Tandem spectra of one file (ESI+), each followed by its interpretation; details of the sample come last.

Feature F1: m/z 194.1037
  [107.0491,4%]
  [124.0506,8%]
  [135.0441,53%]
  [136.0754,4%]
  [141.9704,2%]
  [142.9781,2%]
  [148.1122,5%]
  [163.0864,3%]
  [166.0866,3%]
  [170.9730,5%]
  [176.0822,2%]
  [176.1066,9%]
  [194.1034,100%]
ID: The ion is C8H12N5O+. This scan alone may not settle the call. Elutes at 2.5 min.

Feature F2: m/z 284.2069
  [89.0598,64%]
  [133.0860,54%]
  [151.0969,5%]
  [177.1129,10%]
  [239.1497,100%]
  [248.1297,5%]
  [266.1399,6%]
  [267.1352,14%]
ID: Tentatively 3,6,9,12,15-Pentaoxaheptadecan-1-ol, CCOCCOCCOCCOCCOCCO (C12H26O6, [M+NH4]+). Class: Organooxygen compounds. Elutes at 2.5 min.
Structure candidates for C12H26O6 [M+NH4]+, most likely first: 0.52 3,6,9,12,15-Pentaoxaheptadecan-1-ol, CCOCCOCCOCCOCCOCCO | 0.48 other
Peak assignments: m/z 89.0598 C4H9O2+ | m/z 133.0860 C6H13O3+ | m/z 151.0969 C6H15O4+ | m/z 239.1497 C10H23O6+ (loss of C2H7N)

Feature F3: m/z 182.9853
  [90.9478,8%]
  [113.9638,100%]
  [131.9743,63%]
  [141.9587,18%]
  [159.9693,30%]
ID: Reads as inorganic or metal-containing ion. Elutes at 2.2 min.

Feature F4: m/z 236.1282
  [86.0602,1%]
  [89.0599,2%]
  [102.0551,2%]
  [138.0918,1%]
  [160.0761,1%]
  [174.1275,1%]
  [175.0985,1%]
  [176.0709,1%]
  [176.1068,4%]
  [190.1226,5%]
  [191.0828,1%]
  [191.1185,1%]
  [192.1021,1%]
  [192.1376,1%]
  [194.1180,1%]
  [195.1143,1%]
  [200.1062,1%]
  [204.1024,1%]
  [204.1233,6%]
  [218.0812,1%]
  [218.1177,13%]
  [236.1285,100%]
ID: Likely formula C13H17NO3 ([M+H]+, ion C13H18NO3+). Elutes at 2.7 min.
Peak assignments: m/z 86.0602 C4H8NO+ | m/z 102.0551 C4H8NO2+ | m/z 138.0918 C8H12NO+ (loss of C5H6O2) | m/z 160.0761 C10H10NO+ (loss of C3H8O2) | m/z 174.1275 C12H16N+ (loss of CH2O3) | m/z 176.0709 C10H10NO2+ (loss of C3H8O) | m/z 176.1068 C11H14NO+ (loss of C2H4O2) | m/z 190.1226 C12H16NO+ (loss of CH2O2) | m/z 192.1021 C11H14NO2+ (loss of C2H4O) | m/z 192.1376 C12H18NO+ (loss of CO2) | m/z 194.1180 C11H16NO2+ (loss of C2H2O) | m/z 200.1062 C13H14NO+ (loss of 2 H2O) | m/z 204.1024 C12H14NO2+ (loss of CH4O) | m/z 218.1177 C13H16NO2+ (loss of H2O) | m/z 236.1285 C13H18NO3+ precursor

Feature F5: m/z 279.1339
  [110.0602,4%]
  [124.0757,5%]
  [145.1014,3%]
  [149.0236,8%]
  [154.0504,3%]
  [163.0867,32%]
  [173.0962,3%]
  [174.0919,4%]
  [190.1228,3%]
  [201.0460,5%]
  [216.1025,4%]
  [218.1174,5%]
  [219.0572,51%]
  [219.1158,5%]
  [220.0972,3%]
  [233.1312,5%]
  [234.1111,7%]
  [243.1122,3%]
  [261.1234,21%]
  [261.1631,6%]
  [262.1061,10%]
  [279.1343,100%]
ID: The ion is C14H19N2O4+. This scan alone may not settle the call. Elutes at 2.7 min.

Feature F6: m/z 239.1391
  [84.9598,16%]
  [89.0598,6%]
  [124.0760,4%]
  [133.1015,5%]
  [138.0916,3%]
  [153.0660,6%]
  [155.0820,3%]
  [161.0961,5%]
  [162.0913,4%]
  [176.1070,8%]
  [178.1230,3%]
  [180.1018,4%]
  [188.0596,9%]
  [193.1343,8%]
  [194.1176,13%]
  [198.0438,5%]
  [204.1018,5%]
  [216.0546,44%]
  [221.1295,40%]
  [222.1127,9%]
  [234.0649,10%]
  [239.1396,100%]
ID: The ion is C12H19N2O3+. Elutes at 2.7 min.
Peak assignments: m/z 124.0760 C7H10NO+ | m/z 133.1015 C10H13+ | m/z 138.0916 C8H12NO+ | m/z 153.0660 C7H9N2O2+ (loss of C5H10O) | m/z 155.0820 C7H11N2O2+ (loss of C5H8O) | m/z 161.0961 C11H13O+ (loss of CH6N2O2) | m/z 162.0913 C10H12NO+ (loss of C2H7NO2) | m/z 176.1070 C11H14NO+ (loss of CH5NO2) | m/z 178.1230 C11H16NO+ (loss of CH3NO2) | m/z 180.1018 C10H14NO2+ (loss of C2H5NO) | m/z 193.1343 C11H17N2O+ (loss of CH2O2) | m/z 194.1176 C11H16NO2+ (loss of CH3NO) | m/z 204.1018 C12H14NO2+ (loss of H2O + NH3) | m/z 221.1295 C12H17N2O2+ (loss of H2O) | m/z 222.1127 C12H16NO3+ (loss of NH3) | m/z 239.1396 C12H19N2O3+ precursor

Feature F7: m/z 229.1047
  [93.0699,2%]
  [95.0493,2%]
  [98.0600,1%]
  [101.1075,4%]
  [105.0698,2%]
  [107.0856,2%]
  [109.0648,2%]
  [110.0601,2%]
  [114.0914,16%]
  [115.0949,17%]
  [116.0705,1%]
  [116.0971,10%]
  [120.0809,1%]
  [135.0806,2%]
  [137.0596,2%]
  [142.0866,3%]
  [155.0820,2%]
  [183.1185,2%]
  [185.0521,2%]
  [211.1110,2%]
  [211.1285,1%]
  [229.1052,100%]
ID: Best ion formula, uncertain: C9H18NaO5+. This scan alone may not settle the call. Elutes at 2.6 min.

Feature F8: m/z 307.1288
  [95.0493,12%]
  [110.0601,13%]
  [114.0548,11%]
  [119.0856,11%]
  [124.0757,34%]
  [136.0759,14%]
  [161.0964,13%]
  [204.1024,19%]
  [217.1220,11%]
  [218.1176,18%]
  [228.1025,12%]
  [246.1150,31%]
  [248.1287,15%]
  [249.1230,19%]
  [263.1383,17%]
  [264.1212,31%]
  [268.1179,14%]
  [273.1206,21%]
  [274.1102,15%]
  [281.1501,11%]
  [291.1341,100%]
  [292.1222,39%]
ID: The ion is C15H19N2O5+. This scan alone may not settle the call. Elutes at 2.6 min.

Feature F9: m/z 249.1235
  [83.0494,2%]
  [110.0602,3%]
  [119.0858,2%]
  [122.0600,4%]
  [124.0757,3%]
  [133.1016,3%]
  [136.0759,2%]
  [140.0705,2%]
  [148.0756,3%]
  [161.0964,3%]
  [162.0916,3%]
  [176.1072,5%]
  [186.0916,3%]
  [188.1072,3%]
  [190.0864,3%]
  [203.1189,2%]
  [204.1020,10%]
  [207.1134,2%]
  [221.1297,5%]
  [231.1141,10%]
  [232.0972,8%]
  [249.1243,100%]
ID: The ion is C13H17N2O3+. Elutes at 2.8 min.
Peak assignments: m/z 83.0494 C5H7O+ | m/z 110.0602 C6H8NO+ | m/z 119.0858 C9H11+ | m/z 122.0600 C7H8NO+ | m/z 124.0757 C7H10NO+ | m/z 133.1016 C10H13+ | m/z 136.0759 C8H10NO+ | m/z 140.0705 C7H10NO2+ | m/z 148.0756 C9H10NO+ | m/z 161.0964 C11H13O+ (loss of C2H4N2O2) | m/z 162.0916 C10H12NO+ (loss of C3H5NO2) | m/z 176.1072 C11H14NO+ (loss of C2H3NO2) | m/z 186.0916 C12H12NO+ (loss of CH5NO2) | m/z 188.1072 C12H14NO+ (loss of CH3NO2) | m/z 190.0864 C11H12NO2+ (loss of C2H5NO) | m/z 203.1189 C12H15N2O+ (loss of CH2O2) | m/z 204.1020 C12H14NO2+ (loss of CH3NO) | m/z 207.1134 C11H15N2O2+ (loss of C2H2O) | m/z 221.1297 C12H17N2O2+ (loss of CO) | m/z 232.0972 C13H14NO3+ (loss of NH3) | m/z 249.1243 C13H17N2O3+ precursor

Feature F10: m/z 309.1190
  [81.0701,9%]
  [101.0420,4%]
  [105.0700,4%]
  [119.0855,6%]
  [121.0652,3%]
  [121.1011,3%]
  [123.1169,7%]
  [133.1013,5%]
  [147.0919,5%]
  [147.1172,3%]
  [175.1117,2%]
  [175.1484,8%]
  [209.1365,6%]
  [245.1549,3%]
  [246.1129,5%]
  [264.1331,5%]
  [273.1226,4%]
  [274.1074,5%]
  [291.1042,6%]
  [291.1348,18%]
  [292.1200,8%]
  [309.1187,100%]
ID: Low-mass fragments fit 147.0919 C9H11N2+, 121.1011 C9H13+, 119.0855 C9H11+, 105.0700 C8H9+, 81.0701 C6H9+. Elutes at 2.4 min.

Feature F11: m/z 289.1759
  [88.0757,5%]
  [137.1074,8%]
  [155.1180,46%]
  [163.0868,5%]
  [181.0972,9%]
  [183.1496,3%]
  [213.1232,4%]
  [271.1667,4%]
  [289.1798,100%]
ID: Ranked ion formulas (unconfirmed): C13H25N2O5+ (64% of fragment height). Top candidate: [M+H]+ of C13H24N2O5. If C13H25N2O5+: fragments: 213.1232 C10H17N2O3+, 183.1496 C10H19N2O+, 155.1180 C8H15N2O+, 137.1074 C8H13N2+, 88.0757 C4H10NO+. Elutes at 2.6 min.

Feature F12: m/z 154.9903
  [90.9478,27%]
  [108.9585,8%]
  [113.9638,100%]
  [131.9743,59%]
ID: Reads as iron adduct ion (FeC4H7N2O+). Elutes at 1.8 min.

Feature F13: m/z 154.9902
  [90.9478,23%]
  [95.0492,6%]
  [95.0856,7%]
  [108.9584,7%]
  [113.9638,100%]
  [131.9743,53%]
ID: Reads as iron adduct ion (FeC4H7N2O+). Elutes at 2.5 min.

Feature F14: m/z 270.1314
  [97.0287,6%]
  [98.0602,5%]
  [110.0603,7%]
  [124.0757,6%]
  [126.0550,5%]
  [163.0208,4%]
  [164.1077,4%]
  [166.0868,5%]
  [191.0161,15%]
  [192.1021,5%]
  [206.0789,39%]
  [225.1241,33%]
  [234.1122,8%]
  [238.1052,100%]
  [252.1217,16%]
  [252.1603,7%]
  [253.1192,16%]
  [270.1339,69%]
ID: Neutral losses: H2O to 252.1217, CH4O to 238.1052. Low-mass fragments fit 98.0602 C5H8NO+. Elutes at 2.7 min.

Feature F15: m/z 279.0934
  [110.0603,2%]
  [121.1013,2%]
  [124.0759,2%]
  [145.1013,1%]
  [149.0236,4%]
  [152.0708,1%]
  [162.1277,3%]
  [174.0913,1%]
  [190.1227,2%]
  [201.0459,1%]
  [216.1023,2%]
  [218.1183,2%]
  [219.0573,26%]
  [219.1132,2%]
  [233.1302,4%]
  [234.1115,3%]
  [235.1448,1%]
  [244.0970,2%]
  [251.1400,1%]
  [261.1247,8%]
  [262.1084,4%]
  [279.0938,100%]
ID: Best ion formula, uncertain: C18H16OP+. Elutes at 2.5 min.

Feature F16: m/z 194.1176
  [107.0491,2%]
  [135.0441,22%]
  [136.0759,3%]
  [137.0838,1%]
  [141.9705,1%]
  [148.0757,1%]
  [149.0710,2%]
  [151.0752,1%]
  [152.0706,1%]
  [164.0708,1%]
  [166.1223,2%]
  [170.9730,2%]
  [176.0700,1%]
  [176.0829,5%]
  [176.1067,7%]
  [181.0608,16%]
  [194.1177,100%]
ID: Likely formula C11H15NO2 ([M+H]+, ion C11H16NO2+). Elutes at 2.6 min.
Peak assignments: m/z 107.0491 C7H7O+ (loss of C4H9NO) | m/z 135.0441 C8H7O2+ (loss of C3H9N) | m/z 136.0759 C8H10NO+ (loss of C3H6O) | m/z 148.0757 C9H10NO+ (loss of C2H6O) | m/z 151.0752 C9H11O2+ (loss of C2H5N) | m/z 152.0706 C8H10NO2+ (loss of C3H6) | m/z 164.0708 C9H10NO2+ (loss of C2H6) | m/z 166.1223 C10H16NO+ (loss of CO) | m/z 176.0829 C11H12O2+• | m/z 176.1067 C11H14NO+ (loss of H2O) | m/z 194.1177 C11H16NO2+ precursor

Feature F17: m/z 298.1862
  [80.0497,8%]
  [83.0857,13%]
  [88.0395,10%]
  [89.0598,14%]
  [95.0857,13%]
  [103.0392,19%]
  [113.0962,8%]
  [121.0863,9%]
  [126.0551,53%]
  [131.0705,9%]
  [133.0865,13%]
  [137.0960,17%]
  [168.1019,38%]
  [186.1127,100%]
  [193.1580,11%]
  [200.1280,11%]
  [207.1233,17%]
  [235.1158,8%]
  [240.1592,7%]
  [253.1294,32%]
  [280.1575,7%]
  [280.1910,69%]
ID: Best ion formula, uncertain: C12H28NO7+. Elutes at 2.5 min.
Peak assignments: m/z 80.0497 C5H6N+ | m/z 83.0857 C6H11+ | m/z 88.0395 C3H6NO2+ | m/z 89.0598 C4H9O2+ | m/z 95.0857 C7H11+ | m/z 103.0392 C4H7O3+ | m/z 113.0962 C7H13O+ | m/z 121.0863 C5H13O3+ | m/z 126.0551 C6H8NO2+ | m/z 131.0705 C6H11O3+ | m/z 133.0865 C6H13O3+ | m/z 137.0960 C9H13O+ | m/z 168.1019 C9H14NO2+ | m/z 186.1127 C9H16NO3+ | m/z 200.1280 C10H18NO3+ (loss of C2H10O4) | m/z 207.1233 C9H19O5+ (loss of C3H9NO2) | m/z 253.1294 C10H21O7+ (loss of C2H7N)

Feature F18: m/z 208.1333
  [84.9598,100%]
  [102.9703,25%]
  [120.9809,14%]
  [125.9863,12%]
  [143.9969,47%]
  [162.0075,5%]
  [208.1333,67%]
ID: Best ion formula, uncertain: C12H18NO2+. Another ion of the same compound would help confirm this. Some main peaks are unassigned, so the spectrum may be mixed. Elutes at 2.6 min.

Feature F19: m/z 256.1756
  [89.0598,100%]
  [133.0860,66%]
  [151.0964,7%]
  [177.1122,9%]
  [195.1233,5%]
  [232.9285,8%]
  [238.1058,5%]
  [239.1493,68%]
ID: Likely pentaethylene glycol, OCCOCCOCCOCCOCCO (C10H22O6, [M+NH4]+). Elutes at 2.5 min.
Structure candidates for C10H22O6 [M+NH4]+, most likely first: 0.89 pentaethylene glycol, OCCOCCOCCOCCOCCO | 0.11 other
Peak assignments: m/z 89.0598 C4H9O2+ (*CCOCCO) | m/z 133.0860 C6H13O3+ (*CCOCCOCCO) | m/z 151.0964 C6H15O4+ (*OCCOCCOCCO) | m/z 177.1122 C8H17O4+ (*CCOCCOCCOCCO) | m/z 195.1233 C8H19O5+ (*OCCOCCOCCOCCO) | m/z 239.1493 C10H23O6+ (loss of NH3)

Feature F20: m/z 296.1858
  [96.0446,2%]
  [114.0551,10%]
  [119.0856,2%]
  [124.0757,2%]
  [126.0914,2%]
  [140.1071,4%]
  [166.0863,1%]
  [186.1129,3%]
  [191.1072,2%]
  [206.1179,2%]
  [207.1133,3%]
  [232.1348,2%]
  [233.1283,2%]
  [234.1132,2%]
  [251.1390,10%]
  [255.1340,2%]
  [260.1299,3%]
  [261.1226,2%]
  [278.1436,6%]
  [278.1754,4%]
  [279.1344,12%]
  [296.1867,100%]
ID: Best ion formula, uncertain: C16H26NO4+. Elutes at 2.8 min.
Peak assignments: m/z 96.0446 C5H6NO+ | m/z 114.0551 C5H8NO2+ | m/z 119.0856 C9H11+ | m/z 124.0757 C7H10NO+ | m/z 126.0914 C7H12NO+ | m/z 140.1071 C8H14NO+ | m/z 166.0863 C9H12NO2+ | m/z 186.1129 C9H16NO3+ | m/z 191.1072 C12H15O2+ | m/z 206.1179 C12H16NO2+ (loss of C4H10O2) | m/z 234.1132 C13H16NO3+ (loss of C3H10O) | m/z 278.1754 C16H24NO3+ (loss of H2O) | m/z 296.1867 C16H26NO4+ precursor

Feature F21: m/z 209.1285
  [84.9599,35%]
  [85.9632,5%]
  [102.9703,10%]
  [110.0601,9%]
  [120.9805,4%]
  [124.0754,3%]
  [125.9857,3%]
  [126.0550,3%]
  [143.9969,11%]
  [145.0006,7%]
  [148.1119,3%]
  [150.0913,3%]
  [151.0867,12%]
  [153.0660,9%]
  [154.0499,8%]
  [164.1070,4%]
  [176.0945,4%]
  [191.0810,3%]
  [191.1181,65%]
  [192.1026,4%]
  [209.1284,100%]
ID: Best ion formula, uncertain: C11H17N2O2+. Elutes at 2.4 min.
Peak assignments: m/z 110.0601 C6H8NO+ (loss of C5H9NO) | m/z 124.0754 C7H10NO+ (loss of C4H7NO) | m/z 126.0550 C6H8NO2+ (loss of C5H9N) | m/z 148.1119 C10H14N+ (loss of CH3NO2) | m/z 150.0913 C9H12NO+ (loss of C2H5NO) | m/z 151.0867 C8H11N2O+ (loss of C3H6O) | m/z 153.0660 C7H9N2O2+ (loss of C4H8) | m/z 164.1070 C10H14NO+ (loss of CH3NO) | m/z 191.1181 C11H15N2O+ (loss of H2O) | m/z 192.1026 C11H14NO2+ (loss of NH3) | m/z 209.1284 C11H17N2O2+ precursor

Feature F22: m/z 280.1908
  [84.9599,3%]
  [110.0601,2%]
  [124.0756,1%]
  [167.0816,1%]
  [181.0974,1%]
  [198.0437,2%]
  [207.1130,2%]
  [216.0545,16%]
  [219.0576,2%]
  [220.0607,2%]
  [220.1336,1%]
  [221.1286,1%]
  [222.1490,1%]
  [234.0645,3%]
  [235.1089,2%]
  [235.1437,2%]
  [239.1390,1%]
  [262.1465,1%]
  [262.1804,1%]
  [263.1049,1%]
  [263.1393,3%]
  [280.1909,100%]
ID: Best ion formula, uncertain: C16H26NO3+. This scan alone may not settle the call. Elutes at 2.6 min.

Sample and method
Source given for the study: environmental samples
MS platform: Q Exactive
Method: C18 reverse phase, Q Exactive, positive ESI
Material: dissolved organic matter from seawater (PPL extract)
Extract: solid phase extraction (PPL), methanol
Project: Lab ETNP 2017 and 2018
